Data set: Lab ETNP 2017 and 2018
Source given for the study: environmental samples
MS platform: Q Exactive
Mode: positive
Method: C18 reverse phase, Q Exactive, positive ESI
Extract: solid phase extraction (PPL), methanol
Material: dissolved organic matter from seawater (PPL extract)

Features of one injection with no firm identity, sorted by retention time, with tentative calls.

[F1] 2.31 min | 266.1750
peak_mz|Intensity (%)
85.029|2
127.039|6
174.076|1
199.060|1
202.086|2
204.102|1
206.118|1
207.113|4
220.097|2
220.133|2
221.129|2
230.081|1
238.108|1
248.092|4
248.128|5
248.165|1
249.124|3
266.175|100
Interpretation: Composition C15H24NO3+; not identified further. This scan alone may not settle the call.

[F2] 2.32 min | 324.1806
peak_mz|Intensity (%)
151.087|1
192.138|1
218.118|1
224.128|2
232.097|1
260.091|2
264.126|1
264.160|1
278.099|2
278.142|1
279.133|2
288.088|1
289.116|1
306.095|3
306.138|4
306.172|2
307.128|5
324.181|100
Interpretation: Ion formula probably C17H26NO5+. Another ion of the same compound would help confirm this.

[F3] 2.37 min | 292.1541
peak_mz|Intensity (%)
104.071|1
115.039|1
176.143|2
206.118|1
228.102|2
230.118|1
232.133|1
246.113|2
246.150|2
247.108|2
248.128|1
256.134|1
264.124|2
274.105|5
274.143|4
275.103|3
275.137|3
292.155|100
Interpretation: Composition C16H22NO4+; not identified further. Estimated probability 0.97.
Annotated peaks: m/z 104.071 C4H10NO2+; m/z 115.039 C5H7O3+; m/z 176.143 C12H18N+; m/z 206.118 C12H16NO2+ (C4H6O2 lost); m/z 228.102 C14H14NO2+ (C2H8O2 lost); m/z 230.118 C14H16NO2+ (C2H6O2 lost); m/z 232.133 C14H18NO2+ (C2H4O2 lost); m/z 246.113 C14H16NO3+ (C2H6O lost); m/z 246.150 C15H20NO2+ (CH2O2 lost); m/z 248.128 C14H18NO3+ (C2H4O lost); m/z 256.134 C16H18NO2+ (2 H2O lost); m/z 264.124 C14H18NO4+ (C2H4 lost); m/z 274.143 C16H20NO3+ (H2O lost); m/z 292.155 C16H22NO4+ precursor

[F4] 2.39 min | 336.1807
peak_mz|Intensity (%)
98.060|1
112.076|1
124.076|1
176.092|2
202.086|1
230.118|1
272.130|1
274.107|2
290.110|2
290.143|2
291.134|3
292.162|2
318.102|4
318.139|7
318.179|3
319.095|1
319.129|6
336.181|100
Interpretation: Ion formula probably C18H26NO5+. The call may need more than this one scan.

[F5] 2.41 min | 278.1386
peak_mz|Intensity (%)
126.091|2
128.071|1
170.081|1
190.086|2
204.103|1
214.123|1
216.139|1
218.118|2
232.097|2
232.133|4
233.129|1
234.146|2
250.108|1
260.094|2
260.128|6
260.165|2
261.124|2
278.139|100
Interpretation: C15H20NO4+; most likely C15H19NO4 as [M+H]+. No structure assigned. Estimated probability 0.70.
Annotated peaks: m/z 126.091 C7H12NO+; m/z 128.071 C6H10NO2+; m/z 170.081 C8H12NO3+; m/z 190.086 C11H12NO2+ (C4H8O2 lost); m/z 204.103 C12H14NO2+ (C3H6O2 lost); m/z 214.123 C14H16NO+ (CH2O2 + H2O lost); m/z 216.139 C14H18NO+ (CH2O3 lost); m/z 218.118 C13H16NO2+ (C2H4O2 lost); m/z 232.097 C13H14NO3+ (C2H6O lost); m/z 232.133 C14H18NO2+ (CH2O2 lost); m/z 250.108 C13H16NO4+ (C2H4 lost); m/z 260.128 C15H18NO3+ (H2O lost); m/z 278.139 C15H20NO4+ precursor

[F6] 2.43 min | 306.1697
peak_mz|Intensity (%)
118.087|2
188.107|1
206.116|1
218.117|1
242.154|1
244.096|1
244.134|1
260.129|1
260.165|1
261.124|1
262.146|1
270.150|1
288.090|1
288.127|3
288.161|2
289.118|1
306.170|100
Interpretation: Composition C17H24NO4+; not identified further. This scan alone may not settle the call.

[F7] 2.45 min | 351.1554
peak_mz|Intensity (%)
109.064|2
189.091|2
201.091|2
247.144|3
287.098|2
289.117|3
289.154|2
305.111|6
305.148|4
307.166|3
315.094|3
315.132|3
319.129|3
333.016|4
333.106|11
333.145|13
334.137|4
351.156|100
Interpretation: Ion formula probably C17H23N2O6+.

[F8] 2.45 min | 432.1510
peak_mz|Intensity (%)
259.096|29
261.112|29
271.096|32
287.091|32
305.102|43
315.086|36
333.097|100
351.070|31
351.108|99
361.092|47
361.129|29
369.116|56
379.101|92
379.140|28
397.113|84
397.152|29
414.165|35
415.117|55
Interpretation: C18H26NO11+; most likely C18H22O11 as [M+NH4]+. No structure assigned. Estimated probability 0.88.
Annotated peaks: m/z 259.096 C15H15O4+; m/z 261.112 C15H17O4+; m/z 271.096 C16H15O4+; m/z 287.091 C16H15O5+; m/z 305.102 C16H17O6+; m/z 315.086 C17H15O6+; m/z 333.097 C17H17O7+ (CH9NO4 lost); m/z 351.070 C16H15O9+ (C2H11NO2 lost); m/z 351.108 C17H19O8+ (CH7NO3 lost); m/z 361.092 C18H17O8+ (H9NO3 lost); m/z 379.101 C18H19O9+ (2 H2O + NH3 lost); m/z 397.113 C18H21O10+ (H2O + NH3 lost)

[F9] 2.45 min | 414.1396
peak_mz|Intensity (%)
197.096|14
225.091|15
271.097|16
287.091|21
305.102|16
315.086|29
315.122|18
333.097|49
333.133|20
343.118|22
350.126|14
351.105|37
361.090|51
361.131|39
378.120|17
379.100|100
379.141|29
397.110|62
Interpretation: C18H24NO10+; most likely C18H20O10 as [M+NH4]+. No structure assigned.

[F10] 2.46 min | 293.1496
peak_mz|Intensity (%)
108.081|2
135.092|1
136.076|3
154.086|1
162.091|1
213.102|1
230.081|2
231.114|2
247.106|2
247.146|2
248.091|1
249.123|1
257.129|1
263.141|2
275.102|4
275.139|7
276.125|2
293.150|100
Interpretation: C15H21N2O4+; most likely C15H20N2O4 as [M+H]+. No structure assigned. Estimated probability 0.71.
Annotated peaks: m/z 108.081 C7H10N+; m/z 135.092 C8H11N2+; m/z 136.076 C8H10NO+; m/z 154.086 C8H12NO2+; m/z 162.091 C10H12NO+; m/z 213.102 C13H13N2O+ (C2H8O3 lost); m/z 230.081 C13H12NO3+ (C2H9NO lost); m/z 231.114 C13H15N2O2+ (C2H6O2 lost); m/z 248.091 C13H14NO4+ (C2H7N lost); m/z 249.123 C13H17N2O3+ (C2H4O lost); m/z 257.129 C15H17N2O2+ (2 H2O lost); m/z 275.139 C15H19N2O3+ (H2O lost); m/z 293.150 C15H21N2O4+ precursor

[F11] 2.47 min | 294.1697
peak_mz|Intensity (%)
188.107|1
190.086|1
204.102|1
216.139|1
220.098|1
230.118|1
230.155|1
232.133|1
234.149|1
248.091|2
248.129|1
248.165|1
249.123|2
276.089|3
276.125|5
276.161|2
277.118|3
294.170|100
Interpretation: Ion formula probably C16H24NO4+.

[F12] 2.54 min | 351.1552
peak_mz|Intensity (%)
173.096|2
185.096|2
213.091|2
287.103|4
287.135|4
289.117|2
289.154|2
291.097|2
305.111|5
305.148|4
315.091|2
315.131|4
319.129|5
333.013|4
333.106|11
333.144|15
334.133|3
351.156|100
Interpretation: Ion formula probably C17H23N2O6+. Estimated probability 0.75.
Annotated peaks: m/z 173.096 C12H13O+; m/z 185.096 C13H13O+; m/z 213.091 C14H13O2+; m/z 287.103 C15H15N2O4+ (C2H8O2 lost); m/z 289.117 C15H17N2O4+ (C2H6O2 lost); m/z 289.154 C16H21N2O3+ (CH2O3 lost); m/z 291.097 C14H15N2O5+ (C3H8O lost); m/z 319.129 C16H19N2O5+ (CH4O lost); m/z 333.144 C17H21N2O5+ (H2O lost); m/z 351.156 C17H23N2O6+ precursor

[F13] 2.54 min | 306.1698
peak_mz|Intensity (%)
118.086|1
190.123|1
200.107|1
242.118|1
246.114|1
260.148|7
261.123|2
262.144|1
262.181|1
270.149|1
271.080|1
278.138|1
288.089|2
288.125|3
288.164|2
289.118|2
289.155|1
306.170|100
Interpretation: Composition C17H24NO4+; not identified further. This scan alone may not settle the call.

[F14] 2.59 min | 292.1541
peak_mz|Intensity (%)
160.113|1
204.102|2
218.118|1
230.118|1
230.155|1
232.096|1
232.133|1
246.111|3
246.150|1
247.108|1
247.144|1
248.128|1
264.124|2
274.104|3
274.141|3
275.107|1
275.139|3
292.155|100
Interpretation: Ion formula probably C16H22NO4+.

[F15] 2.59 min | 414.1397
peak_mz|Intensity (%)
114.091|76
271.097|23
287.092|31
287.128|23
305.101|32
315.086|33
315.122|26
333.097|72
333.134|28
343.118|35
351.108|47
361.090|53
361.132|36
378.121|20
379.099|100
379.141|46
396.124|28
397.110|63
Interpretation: Composition C18H24NO10+; not identified further.

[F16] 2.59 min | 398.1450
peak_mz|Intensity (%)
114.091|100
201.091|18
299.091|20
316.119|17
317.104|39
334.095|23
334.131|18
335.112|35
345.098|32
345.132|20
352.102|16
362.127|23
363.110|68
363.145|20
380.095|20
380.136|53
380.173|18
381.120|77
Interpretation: Ion formula probably C18H24NO9+. Another ion of the same compound would help confirm this.

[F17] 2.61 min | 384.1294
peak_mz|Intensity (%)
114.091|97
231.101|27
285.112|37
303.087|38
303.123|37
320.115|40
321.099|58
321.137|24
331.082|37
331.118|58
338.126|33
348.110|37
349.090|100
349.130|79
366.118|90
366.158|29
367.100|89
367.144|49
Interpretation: Ion formula probably C17H22NO9+.

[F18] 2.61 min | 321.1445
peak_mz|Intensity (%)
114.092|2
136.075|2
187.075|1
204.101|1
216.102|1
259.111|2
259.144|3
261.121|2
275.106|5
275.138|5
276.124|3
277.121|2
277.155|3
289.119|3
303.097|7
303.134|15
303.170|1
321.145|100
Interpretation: Composition C16H21N2O5+; not identified further. This scan alone may not settle the call. Estimated probability 0.96.
Annotated peaks: m/z 114.092 C6H12NO+; m/z 187.075 C12H11O2+; m/z 204.101 C12H14NO2+; m/z 216.102 C13H14NO2+; m/z 259.144 C15H19N2O2+ (CH2O3 lost); m/z 275.138 C15H19N2O3+ (CH2O2 lost); m/z 276.124 C15H18NO4+ (CH3NO lost); m/z 277.155 C15H21N2O3+ (CO2 lost); m/z 289.119 C15H17N2O4+ (CH4O lost); m/z 303.134 C16H19N2O4+ (H2O lost); m/z 321.145 C16H21N2O5+ precursor

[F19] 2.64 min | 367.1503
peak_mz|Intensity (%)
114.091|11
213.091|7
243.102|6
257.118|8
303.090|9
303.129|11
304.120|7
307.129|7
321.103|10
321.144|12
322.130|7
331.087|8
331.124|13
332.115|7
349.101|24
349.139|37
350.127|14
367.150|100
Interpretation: Ion formula probably C17H23N2O7+. Another ion of the same compound would help confirm this. Estimated probability 0.64.
Annotated peaks: m/z 114.091 C6H12NO+; m/z 213.091 C14H13O2+; m/z 243.102 C15H15O3+; m/z 257.118 C16H17O3+; m/z 307.129 C15H19N2O5+ (C2H4O2 lost); m/z 321.144 C16H21N2O5+ (CH2O2 lost); m/z 322.130 C16H20NO6+ (CH3NO lost); m/z 349.139 C17H21N2O6+ (H2O lost); m/z 367.150 C17H23N2O7+ precursor

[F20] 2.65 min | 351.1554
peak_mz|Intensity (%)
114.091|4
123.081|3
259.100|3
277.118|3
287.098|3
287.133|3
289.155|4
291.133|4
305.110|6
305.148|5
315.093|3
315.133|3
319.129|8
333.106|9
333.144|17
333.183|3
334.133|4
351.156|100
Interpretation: Ion formula probably C17H23N2O6+. Estimated probability 0.75.
Annotated peaks: m/z 114.091 C6H12NO+; m/z 123.081 C8H11O+; m/z 277.118 C14H17N2O4+ (C3H6O2 lost); m/z 289.155 C16H21N2O3+ (CH2O3 lost); m/z 291.133 C15H19N2O4+ (C2H4O2 lost); m/z 315.133 C17H19N2O4+ (2 H2O lost); m/z 319.129 C16H19N2O5+ (CH4O lost); m/z 333.144 C17H21N2O5+ (H2O lost); m/z 351.156 C17H23N2O6+ precursor

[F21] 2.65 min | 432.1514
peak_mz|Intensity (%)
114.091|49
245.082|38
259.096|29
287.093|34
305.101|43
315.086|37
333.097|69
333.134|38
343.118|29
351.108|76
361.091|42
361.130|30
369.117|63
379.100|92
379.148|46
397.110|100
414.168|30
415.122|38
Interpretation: Composition C18H26NO11+; not identified further. Estimated probability 0.95.
Annotated peaks: m/z 259.096 C15H15O4+; m/z 287.093 C16H15O5+; m/z 305.101 C16H17O6+; m/z 315.086 C17H15O6+; m/z 333.097 C17H17O7+ (CH9NO4 lost); m/z 351.108 C17H19O8+ (CH7NO3 lost); m/z 361.091 C18H17O8+ (H9NO3 lost); m/z 369.117 C17H21O9+ (CH5NO2 lost); m/z 379.148 C15H25NO10+•; m/z 415.122 C18H23O11+ (NH3 lost)

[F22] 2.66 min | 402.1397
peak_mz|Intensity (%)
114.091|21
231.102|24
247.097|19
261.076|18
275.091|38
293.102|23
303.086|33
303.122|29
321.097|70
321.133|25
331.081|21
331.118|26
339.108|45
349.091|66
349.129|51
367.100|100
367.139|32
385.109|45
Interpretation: Composition C17H24NO10+; not identified further. Estimated probability 0.99.
Annotated peaks: m/z 231.102 C14H15O3+; m/z 247.097 C14H15O4+; m/z 261.076 C14H13O5+; m/z 275.091 C15H15O5+; m/z 293.102 C15H17O6+; m/z 303.086 C16H15O6+ (CH9NO4 lost); m/z 321.097 C16H17O7+ (CH7NO3 lost); m/z 331.081 C17H15O7+ (H9NO3 lost); m/z 339.108 C16H19O8+ (CH5NO2 lost); m/z 349.091 C17H17O8+ (2 H2O + NH3 lost)

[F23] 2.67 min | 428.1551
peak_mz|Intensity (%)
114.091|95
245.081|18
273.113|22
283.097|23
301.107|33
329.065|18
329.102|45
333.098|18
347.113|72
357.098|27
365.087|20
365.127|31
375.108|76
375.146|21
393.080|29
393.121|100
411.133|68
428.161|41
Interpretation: Composition C19H26NO10+; not identified further. Estimated probability 0.99.
Annotated peaks: m/z 245.081 C14H13O4+; m/z 273.113 C16H17O4+; m/z 283.097 C17H15O4+; m/z 301.107 C17H17O5+; m/z 329.065 C17H13O7+ (C2H13NO3 lost); m/z 329.102 C18H17O6+ (CH9NO4 lost); m/z 333.098 C17H17O7+ (C2H9NO3 lost); m/z 347.113 C18H19O7+ (CH7NO3 lost); m/z 357.098 C19H17O7+ (H9NO3 lost); m/z 365.087 C17H17O9+ (C2H9NO lost); m/z 375.108 C19H19O8+ (2 H2O + NH3 lost)

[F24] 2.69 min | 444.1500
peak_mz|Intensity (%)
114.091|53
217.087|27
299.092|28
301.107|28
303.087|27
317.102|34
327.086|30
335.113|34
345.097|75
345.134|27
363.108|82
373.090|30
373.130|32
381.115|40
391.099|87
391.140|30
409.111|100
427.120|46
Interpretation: Composition C19H26NO11+; not identified further. Estimated probability 1.00.
Annotated peaks: m/z 217.087 C13H13O3+; m/z 299.092 C17H15O5+; m/z 301.107 C17H17O5+; m/z 303.087 C16H15O6+; m/z 317.102 C17H17O6+; m/z 327.086 C18H15O6+; m/z 335.113 C17H19O7+; m/z 345.097 C18H17O7+ (CH9NO4 lost); m/z 363.108 C18H19O8+ (CH7NO3 lost); m/z 373.090 C19H17O8+ (H9NO3 lost)

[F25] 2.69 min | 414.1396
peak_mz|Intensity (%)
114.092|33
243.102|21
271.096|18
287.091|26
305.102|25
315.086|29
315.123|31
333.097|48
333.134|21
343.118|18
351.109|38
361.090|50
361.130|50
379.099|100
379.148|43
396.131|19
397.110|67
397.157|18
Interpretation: Composition C18H24NO10+; not identified further. Estimated probability 0.96.
Annotated peaks: m/z 243.102 C15H15O3+; m/z 271.096 C16H15O4+; m/z 287.091 C16H15O5+; m/z 305.102 C16H17O6+; m/z 315.086 C17H15O6+ (CH9NO4 lost); m/z 333.097 C17H17O7+ (CH7NO3 lost); m/z 361.090 C18H17O8+ (2 H2O + NH3 lost); m/z 396.131 C18H22NO9+ (H2O lost)
